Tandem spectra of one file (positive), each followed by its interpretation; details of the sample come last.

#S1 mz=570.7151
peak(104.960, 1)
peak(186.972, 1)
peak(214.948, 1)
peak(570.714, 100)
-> Reads as inorganic or metal-containing ion. A better scan would help confirm this. Confidence 0.78. RT = 435 s

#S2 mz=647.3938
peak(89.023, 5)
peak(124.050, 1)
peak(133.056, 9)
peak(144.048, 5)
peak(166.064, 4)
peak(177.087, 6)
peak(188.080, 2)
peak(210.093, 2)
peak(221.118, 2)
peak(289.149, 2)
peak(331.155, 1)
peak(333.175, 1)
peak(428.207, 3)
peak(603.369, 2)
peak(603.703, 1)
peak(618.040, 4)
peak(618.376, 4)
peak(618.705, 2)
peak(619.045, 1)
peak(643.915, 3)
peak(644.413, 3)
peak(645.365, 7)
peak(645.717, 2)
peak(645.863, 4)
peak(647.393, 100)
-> Low-mass fragments fit 124.050 C5H6N3O+, 89.023 C3H5O3+. RT = 324 s

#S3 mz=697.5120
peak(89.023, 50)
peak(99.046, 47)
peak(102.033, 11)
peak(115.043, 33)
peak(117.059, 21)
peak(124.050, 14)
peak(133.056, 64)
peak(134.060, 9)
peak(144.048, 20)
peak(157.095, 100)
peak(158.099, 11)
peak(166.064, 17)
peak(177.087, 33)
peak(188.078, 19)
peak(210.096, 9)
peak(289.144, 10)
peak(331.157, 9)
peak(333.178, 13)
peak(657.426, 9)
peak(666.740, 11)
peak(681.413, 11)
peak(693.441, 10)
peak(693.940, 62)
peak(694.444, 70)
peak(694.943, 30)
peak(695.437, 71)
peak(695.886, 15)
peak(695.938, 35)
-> Low-mass fragments fit 124.050 C5H6N3O+, 89.023 C3H5O3+. RT = 332 s

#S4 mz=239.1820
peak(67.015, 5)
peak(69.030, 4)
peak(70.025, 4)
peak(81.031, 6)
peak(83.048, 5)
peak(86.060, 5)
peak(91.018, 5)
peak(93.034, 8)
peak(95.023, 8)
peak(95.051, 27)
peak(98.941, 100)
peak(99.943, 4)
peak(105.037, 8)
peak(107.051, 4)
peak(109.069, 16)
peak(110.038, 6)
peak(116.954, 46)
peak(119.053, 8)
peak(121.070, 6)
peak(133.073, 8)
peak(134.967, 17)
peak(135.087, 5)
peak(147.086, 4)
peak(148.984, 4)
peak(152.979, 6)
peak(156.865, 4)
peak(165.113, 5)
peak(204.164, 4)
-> No annotation. RT = 284 s

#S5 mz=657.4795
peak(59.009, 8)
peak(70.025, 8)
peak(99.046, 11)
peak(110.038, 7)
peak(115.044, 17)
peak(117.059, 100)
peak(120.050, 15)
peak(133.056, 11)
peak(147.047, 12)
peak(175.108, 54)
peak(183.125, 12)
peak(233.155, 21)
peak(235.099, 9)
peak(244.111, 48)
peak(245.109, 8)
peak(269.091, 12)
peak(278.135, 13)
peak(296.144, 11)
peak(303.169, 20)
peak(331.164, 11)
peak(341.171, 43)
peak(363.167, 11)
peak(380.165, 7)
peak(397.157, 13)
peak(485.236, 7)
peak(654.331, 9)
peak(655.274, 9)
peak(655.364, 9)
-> No confident match or formula. RT = 276 s

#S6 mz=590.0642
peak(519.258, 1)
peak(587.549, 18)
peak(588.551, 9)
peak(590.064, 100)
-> Reads as inorganic or metal-containing ion. Confidence 0.80. RT = 444 s

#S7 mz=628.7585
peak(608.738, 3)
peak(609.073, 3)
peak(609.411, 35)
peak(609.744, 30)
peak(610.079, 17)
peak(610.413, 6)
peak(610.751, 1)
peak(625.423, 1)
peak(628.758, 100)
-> Reads as inorganic or metal-containing ion. A better scan would help confirm this. Confidence 0.77. RT = 455 s

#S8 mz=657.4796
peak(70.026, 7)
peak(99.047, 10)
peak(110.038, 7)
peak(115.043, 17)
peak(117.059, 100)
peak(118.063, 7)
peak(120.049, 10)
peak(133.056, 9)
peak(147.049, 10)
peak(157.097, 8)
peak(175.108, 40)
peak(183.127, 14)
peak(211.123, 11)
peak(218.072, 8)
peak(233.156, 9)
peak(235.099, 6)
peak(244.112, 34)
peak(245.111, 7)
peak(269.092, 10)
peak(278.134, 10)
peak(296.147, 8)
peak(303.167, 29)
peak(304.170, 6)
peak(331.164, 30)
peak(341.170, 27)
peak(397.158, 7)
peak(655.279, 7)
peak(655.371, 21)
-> Low-mass fragments fit 157.097 C7H13N2O2+. RT = 277 s

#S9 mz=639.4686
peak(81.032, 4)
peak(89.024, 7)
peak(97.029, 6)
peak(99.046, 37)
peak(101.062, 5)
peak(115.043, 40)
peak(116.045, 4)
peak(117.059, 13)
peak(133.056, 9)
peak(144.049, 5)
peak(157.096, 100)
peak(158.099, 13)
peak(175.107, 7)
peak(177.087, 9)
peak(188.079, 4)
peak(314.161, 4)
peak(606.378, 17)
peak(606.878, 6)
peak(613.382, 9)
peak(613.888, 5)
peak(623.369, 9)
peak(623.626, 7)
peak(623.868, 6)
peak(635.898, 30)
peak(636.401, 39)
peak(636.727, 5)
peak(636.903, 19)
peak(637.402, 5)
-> Low-mass fragments fit 97.029 C5H5O2+, 89.024 C3H5O3+. RT = 319 s

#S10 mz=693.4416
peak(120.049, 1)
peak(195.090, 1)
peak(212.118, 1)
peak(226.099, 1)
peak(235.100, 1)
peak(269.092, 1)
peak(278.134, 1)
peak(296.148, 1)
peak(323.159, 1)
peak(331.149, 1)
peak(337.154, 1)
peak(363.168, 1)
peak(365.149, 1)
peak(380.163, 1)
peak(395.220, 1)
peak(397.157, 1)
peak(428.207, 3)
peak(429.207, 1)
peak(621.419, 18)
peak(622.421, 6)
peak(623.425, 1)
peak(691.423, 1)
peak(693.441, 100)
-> [M+Na]+ of C33H66O13; a weak lead is CCCCCCCCCCOCCOCCOCCOCCOCCOCCOCCOCCOCCOCCOCCC(=O)O or something close to it. Confidence 0.66. RT = 277 s

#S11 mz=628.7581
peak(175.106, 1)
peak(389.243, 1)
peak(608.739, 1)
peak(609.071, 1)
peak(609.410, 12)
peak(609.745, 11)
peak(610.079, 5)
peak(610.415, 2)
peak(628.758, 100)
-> Reads as inorganic or metal-containing ion. A better scan would help confirm this. Confidence 0.77. RT = 458 s

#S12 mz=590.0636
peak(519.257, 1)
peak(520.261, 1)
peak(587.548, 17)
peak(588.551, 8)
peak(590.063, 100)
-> Reads as inorganic or metal-containing ion. Confidence 0.80. RT = 443 s

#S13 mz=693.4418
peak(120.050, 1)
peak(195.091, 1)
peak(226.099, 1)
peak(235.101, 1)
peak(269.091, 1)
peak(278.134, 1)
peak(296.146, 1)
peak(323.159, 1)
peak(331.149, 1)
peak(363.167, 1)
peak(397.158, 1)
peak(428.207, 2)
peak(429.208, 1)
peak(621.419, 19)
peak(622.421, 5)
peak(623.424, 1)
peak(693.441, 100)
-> [M+Na]+ of C33H66O13; a weak lead is CCCCCCCCCCOCCOCCOCCOCCOCCOCCOCCOCCOCCOCCOCCC(=O)O or something close to it. Confidence 0.69. RT = 276 s

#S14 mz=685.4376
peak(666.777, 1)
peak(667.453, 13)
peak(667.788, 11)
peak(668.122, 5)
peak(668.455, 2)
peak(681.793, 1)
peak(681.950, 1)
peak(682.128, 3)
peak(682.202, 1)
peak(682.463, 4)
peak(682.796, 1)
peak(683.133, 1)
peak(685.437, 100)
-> Ion formula C42H63NaO4P+; adduct and structure open. Another ion of the same compound would help confirm this. RT = 496 s

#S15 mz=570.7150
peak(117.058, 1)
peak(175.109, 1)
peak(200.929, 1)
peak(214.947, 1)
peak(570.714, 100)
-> Reads as inorganic or metal-containing ion. A better scan would help confirm this. Confidence 0.78. RT = 433 s

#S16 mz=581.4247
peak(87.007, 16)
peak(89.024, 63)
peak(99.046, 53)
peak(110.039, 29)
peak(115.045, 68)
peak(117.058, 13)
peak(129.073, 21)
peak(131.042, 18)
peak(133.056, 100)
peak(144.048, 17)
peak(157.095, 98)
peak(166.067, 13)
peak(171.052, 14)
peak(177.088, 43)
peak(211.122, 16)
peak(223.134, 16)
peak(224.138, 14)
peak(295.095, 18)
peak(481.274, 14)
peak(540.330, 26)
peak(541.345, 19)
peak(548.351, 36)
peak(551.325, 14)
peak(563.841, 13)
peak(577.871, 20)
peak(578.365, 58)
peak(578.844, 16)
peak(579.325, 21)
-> Low-mass fragments fit 89.024 C3H5O3+, 87.007 C3H3O3+. RT = 309 s

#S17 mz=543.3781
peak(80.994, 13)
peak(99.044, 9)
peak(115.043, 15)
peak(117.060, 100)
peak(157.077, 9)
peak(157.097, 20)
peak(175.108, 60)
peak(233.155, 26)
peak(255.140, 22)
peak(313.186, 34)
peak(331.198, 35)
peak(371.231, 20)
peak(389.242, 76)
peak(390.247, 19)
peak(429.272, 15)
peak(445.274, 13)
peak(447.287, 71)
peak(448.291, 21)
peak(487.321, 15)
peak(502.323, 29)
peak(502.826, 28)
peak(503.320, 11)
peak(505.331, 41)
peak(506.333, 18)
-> Low-mass fragments fit 157.077 C10H9N2+, 99.044 C5H7O2+. RT = 352 s

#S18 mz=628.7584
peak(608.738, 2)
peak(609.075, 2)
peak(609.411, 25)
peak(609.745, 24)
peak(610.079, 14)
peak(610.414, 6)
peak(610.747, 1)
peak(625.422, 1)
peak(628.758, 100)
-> Reads as inorganic or metal-containing ion. A better scan would help confirm this. Confidence 0.78. RT = 455 s

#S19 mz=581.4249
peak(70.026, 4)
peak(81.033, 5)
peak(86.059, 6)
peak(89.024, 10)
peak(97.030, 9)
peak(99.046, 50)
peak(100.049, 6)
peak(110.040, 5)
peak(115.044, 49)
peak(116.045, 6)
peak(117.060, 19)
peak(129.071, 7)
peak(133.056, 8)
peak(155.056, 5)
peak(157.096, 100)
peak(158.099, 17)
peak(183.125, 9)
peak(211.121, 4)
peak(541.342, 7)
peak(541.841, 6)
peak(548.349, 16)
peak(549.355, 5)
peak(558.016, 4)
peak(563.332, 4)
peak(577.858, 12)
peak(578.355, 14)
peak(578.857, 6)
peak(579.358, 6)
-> Low-mass fragments fit 129.071 C10H9+, 86.059 C4H8NO+. RT = 307 s

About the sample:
Source: Paenibacillus
Acquired on: impact HD
Study design: Paenibacillus cultures were grown in nutrient broth or BHI medium supplemented with coffee extracts or other additives (S1, S2) at several doses. Cultures were sampled at 48 h and 96 h to see how additives change the metabolome.
Treatment: no additive
Time: 48 h
Medium: BHI
Material: bacterial culture extract
Study: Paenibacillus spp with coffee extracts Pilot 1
